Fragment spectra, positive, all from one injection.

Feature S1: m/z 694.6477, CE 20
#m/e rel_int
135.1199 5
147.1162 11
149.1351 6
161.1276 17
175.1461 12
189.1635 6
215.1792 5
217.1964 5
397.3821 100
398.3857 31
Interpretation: Tentatively SE 29:1/18:2, CCCCCC=CCC=CCCCCCCCC(=O)OC1CCC2(C)C(=CCC3C2CCC2(C)C(C(C)CCC(CC)C(C)C)CCC32)C1 or a related isomer (C47H80O2, [M+NH4]+). Likely class: Steroids and steroid derivatives. A better scan would help confirm this. Confidence 0.51. tR 9.5 min.
Candidates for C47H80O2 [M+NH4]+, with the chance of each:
SE 29:1/18:2, CCCCCC=CCC=CCCCCCCCC(=O)OC1CCC2(C)C(=CCC3C2CCC2(C)C(C(C)CCC(CC)C(C)C)CCC32)C1 (51%)
none of these (49%)
Fragment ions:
397.3821 = C29H49+
217.1964 = C16H25+
215.1792 = C16H23+
189.1635 = C14H21+

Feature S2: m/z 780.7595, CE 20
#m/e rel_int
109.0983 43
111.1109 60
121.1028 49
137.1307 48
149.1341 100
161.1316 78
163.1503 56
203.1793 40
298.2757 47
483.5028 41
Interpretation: No annotation. tR 9.5 min.

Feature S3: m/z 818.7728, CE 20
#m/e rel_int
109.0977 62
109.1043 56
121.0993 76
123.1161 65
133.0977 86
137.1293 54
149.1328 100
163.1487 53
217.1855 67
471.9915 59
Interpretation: Tentative composition C56H100NO2+. Much of the strong signal is not assigned to this ion. tR 9.6 min.

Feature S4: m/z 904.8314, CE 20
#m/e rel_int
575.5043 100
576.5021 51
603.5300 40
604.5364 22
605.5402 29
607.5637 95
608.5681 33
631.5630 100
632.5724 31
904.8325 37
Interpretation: Tentative composition C57H110NO6+. A better scan would help confirm this. tR 9.5 min.

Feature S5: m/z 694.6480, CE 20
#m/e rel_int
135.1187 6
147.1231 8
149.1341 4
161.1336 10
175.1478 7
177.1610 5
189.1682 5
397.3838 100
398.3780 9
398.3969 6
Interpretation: Tentatively SE 29:1/18:2, CCCCCC=CCC=CCCCCCCCC(=O)OC1CCC2(C)C(=CCC3C2CCC2(C)C(C(C)CCC(CC)C(C)C)CCC32)C1 or a related isomer (C47H80O2, [M+NH4]+). Likely class: Steroids and steroid derivatives. A better scan would help confirm this. Confidence 0.51. tR 9.6 min.
Candidates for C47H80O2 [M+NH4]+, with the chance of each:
SE 29:1/18:2, CCCCCC=CCC=CCCCCCCCC(=O)OC1CCC2(C)C(=CCC3C2CCC2(C)C(C(C)CCC(CC)C(C)C)CCC32)C1 (51%)
none of these (49%)
Fragment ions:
398.3780 = C28H48N+
397.3838 = C29H49+
175.1478 = C13H19+
161.1336 = C12H17+

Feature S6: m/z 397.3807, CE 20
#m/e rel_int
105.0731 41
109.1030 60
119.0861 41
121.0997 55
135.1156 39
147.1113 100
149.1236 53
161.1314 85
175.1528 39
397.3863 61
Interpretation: Ion formula C29H49+; adduct and structure open. May be an in-source fragment. Much of the strong signal is not assigned to this ion. tR 9.5 min.

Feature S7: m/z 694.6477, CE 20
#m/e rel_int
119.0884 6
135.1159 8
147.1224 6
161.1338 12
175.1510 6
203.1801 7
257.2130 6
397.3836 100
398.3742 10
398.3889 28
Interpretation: Tentatively SE 29:1/18:2, CCCCCC=CCC=CCCCCCCCC(=O)OC1CCC2(C)C(=CCC3C2CCC2(C)C(C(C)CCC(CC)C(C)C)CCC32)C1 or a related isomer (C47H80O2, [M+NH4]+). Likely class: Steroids and steroid derivatives. A better scan would help confirm this. Confidence 0.51. tR 9.6 min.
Candidates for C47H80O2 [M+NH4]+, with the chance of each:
SE 29:1/18:2, CCCCCC=CCC=CCCCCCCCC(=O)OC1CCC2(C)C(=CCC3C2CCC2(C)C(C(C)CCC(CC)C(C)C)CCC32)C1 (51%)
none of these (49%)
Fragment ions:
397.3836 = C29H49+
203.1801 = C15H23+
161.1338 = C12H17+

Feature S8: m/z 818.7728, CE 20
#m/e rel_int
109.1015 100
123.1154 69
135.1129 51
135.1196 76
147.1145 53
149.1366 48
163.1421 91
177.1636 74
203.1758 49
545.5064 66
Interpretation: Low-mass fragments fit 109.1015 C8H13+. tR 9.5 min.

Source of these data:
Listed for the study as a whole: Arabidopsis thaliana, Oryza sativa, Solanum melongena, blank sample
Acquired on: Waters XEVO-G2QTOF
Study: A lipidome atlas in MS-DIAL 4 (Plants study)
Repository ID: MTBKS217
